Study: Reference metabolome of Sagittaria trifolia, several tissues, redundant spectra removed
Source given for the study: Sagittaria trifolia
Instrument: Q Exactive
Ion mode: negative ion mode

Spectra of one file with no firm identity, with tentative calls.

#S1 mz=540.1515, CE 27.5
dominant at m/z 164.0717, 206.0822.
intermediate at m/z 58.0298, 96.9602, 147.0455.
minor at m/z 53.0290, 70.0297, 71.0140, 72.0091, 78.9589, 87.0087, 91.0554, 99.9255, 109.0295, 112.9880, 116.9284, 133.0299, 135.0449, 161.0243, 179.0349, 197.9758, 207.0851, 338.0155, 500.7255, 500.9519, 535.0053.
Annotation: Formula candidates: C27H26NO11- (score 0.88, explains 83%). Top candidate: [M-H]- of C27H27NO11. Under C27H26NO11-: fragments: 206.0822 C11H12NO3-, 164.0717 C9H10NO2-, 161.0243 C9H5O3-, 147.0455 C9H7O2-, 135.0449 C8H7O2-, 112.9880 C4HO4-, 91.0554 C7H7-, 87.0087 C3H3O3-, 70.0297 C3H4NO-, 58.0298 C2H4NO-.

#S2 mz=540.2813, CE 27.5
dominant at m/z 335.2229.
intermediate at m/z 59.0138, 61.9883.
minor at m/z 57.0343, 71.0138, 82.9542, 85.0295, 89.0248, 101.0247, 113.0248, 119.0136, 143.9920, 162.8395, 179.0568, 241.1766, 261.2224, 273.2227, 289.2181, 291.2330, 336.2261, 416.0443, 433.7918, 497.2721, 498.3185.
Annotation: Formula candidates: C27H42NO10- (score 0.86, explains 75%). Under C27H42NO10-: assigned ions: 335.2229 C20H31O4-, 273.2227 C19H29O-, 261.2224 C18H29O-, 59.0138 C2H3O2-.

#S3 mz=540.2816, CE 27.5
dominant at m/z 497.2756 [C26H41O9- (loss of HNCO)].
intermediate at m/z 59.0138 [C2H3O2-], 61.9883, 71.0137 [C3H3O2-], 101.0244 [C4H5O3-], 113.0245 [C5H5O3-], 161.0452 [C6H9O5-], 343.2115.
minor at m/z 73.0291 [C3H5O2-], 85.0295 [C4H5O2-], 89.0244 [C3H5O3-], 119.0349 [C4H7O4-], 159.0294 [C6H7O5-], 171.1016, 292.3266, 310.2164, 335.2219, 451.1863, 498.2826.
Annotation: Ion formula probably C27H42NO10-. Confidence 0.87.

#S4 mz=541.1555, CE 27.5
dominant at m/z 153.0194 [C7H5O4-], 301.0717 [C16H13O6-].
intermediate at m/z 88.9880 [C2HO4-], 96.9602, 125.0243 [C6H5O3-], 137.0246 [C7H5O3-], 163.0032, 163.0399 [C9H7O3-], 164.0116, 165.0193 [C8H5O4-], 286.0483 [C15H10O6-•], 315.0722 [C13H15O9-], 481.1405.
minor at m/z 59.0136 [C2H3O2-], 61.9883, 82.9543, 83.0139 [C4H3O2-], 96.9696, 109.0295 [C6H5O2-], 112.9882 [C4HO4-], 135.0451 [C8H7O2-], 149.0094 [C4H5O6-], 151.0037, 153.0554 [C8H9O3-], 160.0168, 161.0245 [C9H5O3-], 178.0276, 179.0346 [C9H7O4-], 193.0504 [C10H9O4-], 268.0382, 283.0609 [C16H11O5-], 319.0852, 379.1097, 443.1905, 463.1258 [C22H23O11- (loss of C2H6O3)], 541.1594 [precursor].
Annotation: Ion formula probably C24H29O14-. Confidence 0.60.

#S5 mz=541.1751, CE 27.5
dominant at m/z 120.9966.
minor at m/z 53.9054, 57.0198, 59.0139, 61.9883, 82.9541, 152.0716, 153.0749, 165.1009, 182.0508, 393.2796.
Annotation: Low-mass fragments fit 59.0139 C2H3O2-. Formula candidates: C27H30N2O8P- (score 0.68, explains 74%). Top candidate: [M-H]- of C27H31N2O8P.

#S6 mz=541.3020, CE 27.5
dominant at m/z 59.0138 [C2H3O2-], 319.2276 [C20H31O3-].
minor at m/z 61.9883, 71.0139, 89.0246, 101.0245, 113.0245, 119.0356, 161.0460, 179.0563, 310.3171, 315.9363, 320.2314, 416.1209, 481.2835.
Annotation: Ion C28H45O10-, likely [M+CH3COO]- of C26H42O8; structure open. Confidence 0.76.

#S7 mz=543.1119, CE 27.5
dominant at m/z 298.0481 [C16H10O6-•], 341.0664 [C18H13O7-], 461.1089.
intermediate at m/z 297.0403 [C16H9O6-], 371.0772 [C19H15O8-].
minor at m/z 59.0136, 61.9881, 69.0653, 71.0136, 80.9167, 88.9881, 96.9603, 133.0298, 134.0375, 163.0034, 255.0295, 269.0446, 284.0317, 285.0406, 299.0540, 309.0408 [C17H9O6-], 310.0487, 311.0555, 313.0709, 325.0336, 325.0706, 326.0433, 330.0386, 340.0045, 342.0713, 353.0664, 381.0453, 394.0213, 423.0570, 462.1162, 483.0791.
Annotation: Ion formula probably C30H23O8S-. Likely class: Flavonoids. Confidence 0.82.

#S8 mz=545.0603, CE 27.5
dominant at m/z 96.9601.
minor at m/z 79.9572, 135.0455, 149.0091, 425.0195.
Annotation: Formula candidates: C21H21O15S- (score 0.89, explains 100%). Top candidate: [M-H]- of C21H22O15S. Under C21H21O15S-: fragment formulas: 425.0195 C17H13O11S-, 96.9601 HO4S-.

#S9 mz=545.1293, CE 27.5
dominant at m/z 125.0357 [C5H5N2O2-].
intermediate at m/z 78.9590 [O3P-], 195.0064 [C5H8O6P-], 419.0853 [C17H15N4O9-], 545.1293 [precursor].
minor at m/z 51.9017, 59.0139, 61.9883, 96.9695, 130.0180, 162.8386, 176.9963, 275.0311, 293.0432, 321.0485, 348.0786, 379.2225.
Annotation: Tentatively Cc1cn(C2CC(O)C(COP(=O)(O)OC3CC(n4cc(C)c(=O)[nH]c4=O)OC3CO)O2)c(=O)[nH]c1=O (C20H27N4O12P, [M-H]-). Likely class: Pyrimidine nucleotides. Confidence 0.68.
Chance of each structure for C20H27N4O12P [M-H]-: Cc1cn(C2CC(O)C(COP(=O)(O)OC3CC(n4cc(C)c(=O)[nH]c4=O)OC3CO)O2)c(=O)[nH]c1=O (0.68) | Cc1cn(C2CC(O)C(COP(=O)(O)OCC3OC(n4cc(C)c(=O)[nH]c4=O)CC3O)O2)c(=O)[nH]c1=O (0.07) | Cc1cn(C2CC(OP(=O)(O)OC3CC(n4cc(C)c(=O)[nH]c4=O)OC3CO)C(CO)O2)c(=O)[nH]c1=O (0.03) | none of these (0.22)

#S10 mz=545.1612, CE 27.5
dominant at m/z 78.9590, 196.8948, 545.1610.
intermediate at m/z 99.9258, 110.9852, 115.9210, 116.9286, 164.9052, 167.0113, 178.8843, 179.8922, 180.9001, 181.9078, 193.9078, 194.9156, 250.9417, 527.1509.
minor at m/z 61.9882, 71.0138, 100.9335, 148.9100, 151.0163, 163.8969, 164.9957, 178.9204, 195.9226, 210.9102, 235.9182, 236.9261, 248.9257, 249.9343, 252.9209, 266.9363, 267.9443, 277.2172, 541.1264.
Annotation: Losses from the precursor: H2O to 527.1509. Low-mass fragments fit 71.0138 C3H3O2-.

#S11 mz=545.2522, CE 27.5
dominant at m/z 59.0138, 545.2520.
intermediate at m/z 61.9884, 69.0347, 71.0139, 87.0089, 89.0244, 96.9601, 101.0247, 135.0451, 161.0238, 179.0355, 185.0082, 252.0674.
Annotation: Low-mass fragments fit 101.0247 C4H5O3-, 89.0244 C3H5O3-, 87.0089 C3H3O3-, 71.0139 C3H3O2-, 69.0347 C4H5O-, 59.0138 C2H3O2-.

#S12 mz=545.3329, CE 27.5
dominant at m/z 59.0138 [C2H3O2-].
minor at m/z 61.9883, 71.0139 [C3H3O2-], 73.0297, 85.0294, 89.0245 [C3H5O3-], 101.0246 [C4H5O3-], 113.0244, 119.0347, 161.0455 [C6H9O5-], 179.0567 [C6H11O6-], 308.0121, 339.1812, 373.1607, 391.0986, 428.1193, 485.3100.
Annotation: Ion C28H49O10-, likely [M-H]- of C28H50O10; structure open. Confidence 0.85.

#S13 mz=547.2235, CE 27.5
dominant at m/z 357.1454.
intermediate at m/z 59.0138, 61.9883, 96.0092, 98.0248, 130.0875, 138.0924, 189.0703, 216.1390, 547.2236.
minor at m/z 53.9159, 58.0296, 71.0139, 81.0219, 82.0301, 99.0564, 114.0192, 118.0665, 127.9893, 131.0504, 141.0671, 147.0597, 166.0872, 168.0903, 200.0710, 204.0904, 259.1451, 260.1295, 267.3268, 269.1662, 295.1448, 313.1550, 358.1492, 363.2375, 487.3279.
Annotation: Low-mass fragments fit 141.0671 C6H9N2O2-, 138.0924 C8H12NO-, 130.0875 C6H12NO2-, 99.0564 C4H7N2O-, 98.0248 C4H4NO2-, 96.0092 C4H2NO2-, 59.0138 C2H3O2-. Formula candidates: C34H31N2O5- (score 0.40, explains 91%); C26H35N4O7S- (score 0.27, explains 100%).

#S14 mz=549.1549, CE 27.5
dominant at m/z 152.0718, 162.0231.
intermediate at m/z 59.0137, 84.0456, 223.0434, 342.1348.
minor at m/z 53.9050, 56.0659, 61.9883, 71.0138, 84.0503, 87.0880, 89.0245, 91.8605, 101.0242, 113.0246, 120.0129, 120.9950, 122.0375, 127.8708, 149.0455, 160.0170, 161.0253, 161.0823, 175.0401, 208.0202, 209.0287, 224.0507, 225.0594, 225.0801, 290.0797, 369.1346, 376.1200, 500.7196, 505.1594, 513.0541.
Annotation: Formula candidates: C25H29N2O10S- (score 0.51, explains 92%). Top candidate: [M-H]- of C25H30N2O10S. Under C25H29N2O10S-: peaks explained: 342.1348 C19H20NO5-, 225.0594 C11H13O3S-, 223.0434 C11H11O3S-, 162.0231 C5H8NO3S-, 152.0718 C8H10NO2-, 89.0245 C3H5O3-, 84.0456 C4H6NO-, 71.0138 C3H3O2-, 59.0137 C2H3O2-.

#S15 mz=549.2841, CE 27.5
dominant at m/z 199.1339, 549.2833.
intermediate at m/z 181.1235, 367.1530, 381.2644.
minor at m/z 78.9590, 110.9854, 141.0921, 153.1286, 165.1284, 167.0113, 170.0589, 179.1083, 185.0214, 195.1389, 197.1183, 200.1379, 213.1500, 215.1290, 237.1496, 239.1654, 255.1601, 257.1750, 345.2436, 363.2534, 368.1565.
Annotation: Formula candidates: C26H46O10P- (score 0.79, explains 91%). Top candidate: [M-H]- of C26H47O10P. Under C26H46O10P-: fragments: 381.2644 C22H37O5-, 367.1530 C15H28O8P-, 363.2534 C22H35O4-, 199.1339 C11H19O3-, 197.1183 C11H17O3-, 185.0214 C4H10O6P-, 181.1235 C11H17O2-, 165.1284 C11H17O-, 153.1286 C10H17O-, 110.9854 CH4O4P-, 78.9590 O3P-.

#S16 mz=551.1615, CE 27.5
dominant at m/z 88.9880 [C2HO4-].
intermediate at m/z 60.9930 [CHO3-], 89.0244 [C3H5O3-].
minor at m/z 59.0138, 87.0087, 103.0148, 121.0296, 133.0295, 135.0455, 254.0823, 255.0859, 256.0870, 257.0908.
Annotation: Ion formula probably C22H31O16-. Confidence 0.59.
